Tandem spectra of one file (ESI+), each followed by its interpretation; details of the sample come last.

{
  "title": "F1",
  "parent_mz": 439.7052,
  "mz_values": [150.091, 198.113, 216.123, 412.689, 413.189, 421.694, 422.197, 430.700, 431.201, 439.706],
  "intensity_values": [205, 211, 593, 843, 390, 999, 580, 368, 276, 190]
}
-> Losses from the precursor: H2O to 421.694. Elutes at 199 s.

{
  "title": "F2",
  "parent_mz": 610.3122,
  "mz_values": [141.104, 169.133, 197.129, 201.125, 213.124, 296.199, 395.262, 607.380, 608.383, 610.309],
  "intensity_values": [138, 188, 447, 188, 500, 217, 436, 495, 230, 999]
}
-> Fragments with one fitting formula: 141.104 C7H13N2O+. Elutes at 217 s.

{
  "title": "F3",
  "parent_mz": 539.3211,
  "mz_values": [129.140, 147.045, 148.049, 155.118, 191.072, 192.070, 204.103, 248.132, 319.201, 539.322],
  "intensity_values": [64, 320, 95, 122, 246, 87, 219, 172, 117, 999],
  "label": ["C7H17N2+", "C9H7O2+", "", "C8H15N2O+", "C11H11O3+", "", "C12H14NO2+", "", "", "C30H43N4O5+ (precursor)"]
}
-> Likely formula C30H42N4O5 ([M+H]+, ion C30H43N4O5+). A better scan would help confirm this. Confidence 0.92. Elutes at 206 s.
Structure candidates for C30H42N4O5 [M+H]+, most likely first: COc1ccc(C=CC(=O)N2CCCCNCCCNC(c3ccc(O)cc3)CC(=O)NCCC2)cc1OC (in silico) (0.12) | other (0.88)

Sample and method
Species: Homo sapiens
Mass spectrometer: maXis
Study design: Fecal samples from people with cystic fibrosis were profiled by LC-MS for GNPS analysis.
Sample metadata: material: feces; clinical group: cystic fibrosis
Title: CF Fecal study
